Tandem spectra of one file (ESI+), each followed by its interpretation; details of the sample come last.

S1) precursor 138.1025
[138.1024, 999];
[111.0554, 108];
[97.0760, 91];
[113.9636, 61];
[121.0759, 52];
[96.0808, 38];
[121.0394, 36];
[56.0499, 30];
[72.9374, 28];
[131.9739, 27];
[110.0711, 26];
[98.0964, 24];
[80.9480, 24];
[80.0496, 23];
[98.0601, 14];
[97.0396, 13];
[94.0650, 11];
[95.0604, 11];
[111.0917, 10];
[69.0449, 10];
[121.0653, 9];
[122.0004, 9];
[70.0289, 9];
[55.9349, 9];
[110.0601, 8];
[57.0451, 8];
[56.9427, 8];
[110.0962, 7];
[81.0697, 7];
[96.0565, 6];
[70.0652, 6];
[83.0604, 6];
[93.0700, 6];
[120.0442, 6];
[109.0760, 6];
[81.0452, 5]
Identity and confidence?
Neutral losses: NH3 to 121.0759, C2H4 to 110.0711. Ion formula probably C7H12N3+. Retention 331 s.

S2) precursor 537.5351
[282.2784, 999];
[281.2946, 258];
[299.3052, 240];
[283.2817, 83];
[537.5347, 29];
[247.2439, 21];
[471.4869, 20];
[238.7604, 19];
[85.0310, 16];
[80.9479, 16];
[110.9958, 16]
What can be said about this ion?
Tentatively N-[2-(hexadecanoylamino)ethyl]hexadecanamide, CCCCCCCCCCCCCCCC(=O)NCCNC(=O)CCCCCCCCCCCCCCC or a related isomer (C34H68N2O2, [M+H]+). Likely class: Fatty Acyls. (p = 0.68). Retention 326 s.
Possible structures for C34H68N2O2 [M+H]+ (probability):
N-[2-(hexadecanoylamino)ethyl]hexadecanamide, CCCCCCCCCCCCCCCC(=O)NCCNC(=O)CCCCCCCCCCCCCCC (68%)
not listed (32%)

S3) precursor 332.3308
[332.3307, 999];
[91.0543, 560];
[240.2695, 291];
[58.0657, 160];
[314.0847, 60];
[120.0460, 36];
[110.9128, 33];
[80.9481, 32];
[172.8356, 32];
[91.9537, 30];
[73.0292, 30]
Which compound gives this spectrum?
[M]+ of C23H42N; probably Benzyl-dimethyl-tetradecylammonium, CCCCCCCCCCCCCC[N+](C)(C)Cc1ccccc1 or a near isomer. (p = 0.84). Retention 337 s.
Possible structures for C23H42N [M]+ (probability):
Benzyl-dimethyl-tetradecylammonium, CCCCCCCCCCCCCC[N+](C)(C)Cc1ccccc1 (84%)
not listed (16%)

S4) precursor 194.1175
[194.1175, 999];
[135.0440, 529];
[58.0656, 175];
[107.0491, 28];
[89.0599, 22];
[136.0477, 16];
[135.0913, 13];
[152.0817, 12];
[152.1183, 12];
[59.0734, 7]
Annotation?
Neutral losses: C3H9N to 135.0440. Likely formula C11H16NO2 ([M]+, ion C11H16NO2+). (p = 0.88). Retention 331 s.
Possible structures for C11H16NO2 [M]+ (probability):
(4-carboxyphenyl)methyl-trimethylazanium, C[N+](C)(C)Cc1ccc(C(=O)O)cc1 (57%)
(3-carboxyphenyl)methyl-trimethylazanium, C[N+](C)(C)Cc1cccc(C(=O)O)c1 (6%)
not listed (37%)

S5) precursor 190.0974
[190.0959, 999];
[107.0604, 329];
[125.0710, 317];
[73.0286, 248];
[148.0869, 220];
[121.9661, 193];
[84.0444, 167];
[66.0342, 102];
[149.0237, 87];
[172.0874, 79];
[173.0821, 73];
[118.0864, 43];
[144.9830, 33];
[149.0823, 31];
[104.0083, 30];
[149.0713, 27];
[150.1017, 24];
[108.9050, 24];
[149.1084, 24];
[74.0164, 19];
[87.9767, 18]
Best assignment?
Neutral losses: H2O to 172.0874, C2H2O to 148.0869. Low-mass fragments fit 107.0604 C6H7N2+, 84.0444 C4H6NO+, 66.0342 C4H4N+. Formula: undetermined. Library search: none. Retention 332 s.

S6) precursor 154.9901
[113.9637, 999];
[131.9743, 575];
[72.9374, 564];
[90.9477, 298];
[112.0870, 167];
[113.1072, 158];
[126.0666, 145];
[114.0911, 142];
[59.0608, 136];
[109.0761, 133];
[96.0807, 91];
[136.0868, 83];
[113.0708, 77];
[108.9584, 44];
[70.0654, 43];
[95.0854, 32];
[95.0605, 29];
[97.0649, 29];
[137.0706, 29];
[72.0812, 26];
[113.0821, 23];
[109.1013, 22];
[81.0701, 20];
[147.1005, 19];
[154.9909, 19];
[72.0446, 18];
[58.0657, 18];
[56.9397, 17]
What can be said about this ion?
Reads as iron adduct ion (FeC4H7N2O+). (p = 0.94). Retention 326 s.

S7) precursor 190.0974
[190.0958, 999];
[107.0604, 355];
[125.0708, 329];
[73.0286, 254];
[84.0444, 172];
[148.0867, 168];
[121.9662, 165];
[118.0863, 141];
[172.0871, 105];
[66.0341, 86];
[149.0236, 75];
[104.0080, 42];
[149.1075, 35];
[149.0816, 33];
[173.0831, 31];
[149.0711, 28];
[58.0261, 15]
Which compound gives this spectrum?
Neutral losses: H2O to 172.0871, C2H2O to 148.0867. Low-mass fragments fit 107.0604 C6H7N2+, 84.0444 C4H6NO+, 66.0341 C4H4N+. Formula: undetermined. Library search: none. Retention 333 s.

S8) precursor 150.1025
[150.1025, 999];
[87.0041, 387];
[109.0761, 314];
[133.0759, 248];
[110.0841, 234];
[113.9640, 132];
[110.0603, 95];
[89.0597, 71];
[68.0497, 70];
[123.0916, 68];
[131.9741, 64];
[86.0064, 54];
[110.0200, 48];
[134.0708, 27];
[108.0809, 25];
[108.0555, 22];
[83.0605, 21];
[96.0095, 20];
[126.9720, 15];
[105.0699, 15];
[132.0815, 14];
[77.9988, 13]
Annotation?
Neutral losses: NH3 to 133.0759, HCN to 123.0916. Ion formula C8H12N3+; adduct and structure open. (p = 0.98). Retention 332 s.

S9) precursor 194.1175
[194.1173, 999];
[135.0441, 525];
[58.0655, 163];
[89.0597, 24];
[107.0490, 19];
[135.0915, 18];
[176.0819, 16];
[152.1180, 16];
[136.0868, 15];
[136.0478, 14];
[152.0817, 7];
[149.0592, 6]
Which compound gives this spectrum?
Neutral losses: C3H9N to 135.0441. Likely formula C11H16NO2 ([M]+, ion C11H16NO2+). (p = 0.87). Retention 341 s.
Possible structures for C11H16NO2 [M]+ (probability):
(4-carboxyphenyl)methyl-trimethylazanium, C[N+](C)(C)Cc1ccc(C(=O)O)cc1 (57%)
(3-carboxyphenyl)methyl-trimethylazanium, C[N+](C)(C)Cc1cccc(C(=O)O)c1 (6%)
not listed (37%)

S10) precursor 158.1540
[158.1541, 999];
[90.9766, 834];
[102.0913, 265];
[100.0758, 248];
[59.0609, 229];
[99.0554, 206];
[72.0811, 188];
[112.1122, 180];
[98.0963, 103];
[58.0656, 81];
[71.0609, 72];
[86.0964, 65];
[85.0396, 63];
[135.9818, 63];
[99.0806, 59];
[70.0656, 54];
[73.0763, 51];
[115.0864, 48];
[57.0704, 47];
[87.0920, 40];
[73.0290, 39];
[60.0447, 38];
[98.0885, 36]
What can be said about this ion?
Neutral losses: C2H6O to 112.1122, C4H8 to 102.0913. Ion formula C9H20NO+; adduct and structure open. Retention 336 s.

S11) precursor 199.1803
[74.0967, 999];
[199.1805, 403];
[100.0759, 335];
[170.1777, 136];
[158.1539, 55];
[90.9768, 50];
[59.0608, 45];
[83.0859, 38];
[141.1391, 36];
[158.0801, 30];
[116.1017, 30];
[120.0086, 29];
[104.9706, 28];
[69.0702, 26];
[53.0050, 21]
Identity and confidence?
Likely formula C11H22N2O ([M+H]+, ion C11H23N2O+). (p = 0.84). Retention 340 s.
Possible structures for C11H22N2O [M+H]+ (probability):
3-cyclohexyl-1,1-diethylurea, CCN(CC)C(=O)NC1CCCCC1 (36%)
not listed (64%)

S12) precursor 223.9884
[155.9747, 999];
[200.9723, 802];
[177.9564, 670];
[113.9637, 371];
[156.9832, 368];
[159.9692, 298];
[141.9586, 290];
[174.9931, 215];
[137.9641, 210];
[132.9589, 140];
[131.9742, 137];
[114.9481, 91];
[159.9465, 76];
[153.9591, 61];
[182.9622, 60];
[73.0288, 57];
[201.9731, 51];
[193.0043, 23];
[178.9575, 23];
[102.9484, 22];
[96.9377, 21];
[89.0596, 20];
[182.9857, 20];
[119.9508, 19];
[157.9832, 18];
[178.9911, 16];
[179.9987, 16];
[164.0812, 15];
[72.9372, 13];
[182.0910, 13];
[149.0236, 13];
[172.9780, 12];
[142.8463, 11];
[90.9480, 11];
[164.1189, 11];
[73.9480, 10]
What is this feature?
Reads as inorganic or metal-containing ion. (p = 0.80). Retention 334 s.

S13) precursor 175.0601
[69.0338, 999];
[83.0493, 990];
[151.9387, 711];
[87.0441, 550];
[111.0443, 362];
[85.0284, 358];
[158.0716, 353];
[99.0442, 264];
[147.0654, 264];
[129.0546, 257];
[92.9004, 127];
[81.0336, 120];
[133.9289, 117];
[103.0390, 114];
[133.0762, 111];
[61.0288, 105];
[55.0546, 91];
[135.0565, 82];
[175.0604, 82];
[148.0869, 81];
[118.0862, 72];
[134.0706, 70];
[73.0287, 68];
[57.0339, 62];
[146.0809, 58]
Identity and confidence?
Neutral losses: CO to 147.0654, CH2O2 to 129.0546, CH2O2 + H2O to 111.0443. Likely formula C7H10O5 ([M+H]+, ion C7H11O5+). (p = 0.72). Retention 335 s.
Possible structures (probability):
O=COC1COC2C(O)COC12 as [M+H]+ (41%)
[2-(3,4-dihydroxyoxolan-2-yl)-2-hydroxyethyl] formate, O=COCC(O)C1OCC(O)C1O as [M+H-H2O]+ (6%)
3,5,10,11-tetraoxatricyclo[6.2.1.02,6]undecan-7-ol, OC1C2COC(O2)C2OCOC12 as [M+H]+ (6%)
not listed (47%)

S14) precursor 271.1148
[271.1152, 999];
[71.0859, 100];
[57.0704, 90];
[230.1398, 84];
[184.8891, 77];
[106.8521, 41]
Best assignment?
Reads as inorganic or metal-containing ion. This scan alone may not settle the call. (p = 0.78). Retention 338 s.

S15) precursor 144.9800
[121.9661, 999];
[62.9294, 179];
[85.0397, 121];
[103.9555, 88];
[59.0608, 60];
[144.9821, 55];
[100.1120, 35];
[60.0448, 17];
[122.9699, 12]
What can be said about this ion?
Reads as inorganic or metal-containing ion. This scan alone may not settle the call. (p = 0.74). Retention 327 s.

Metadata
Source given for the study: environmental samples
MS platform: Q Exactive
Preparation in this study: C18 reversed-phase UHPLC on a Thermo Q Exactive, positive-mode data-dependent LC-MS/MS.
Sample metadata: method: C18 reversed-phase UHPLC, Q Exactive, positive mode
Project: EMP 500 Metabolomics
Keywords: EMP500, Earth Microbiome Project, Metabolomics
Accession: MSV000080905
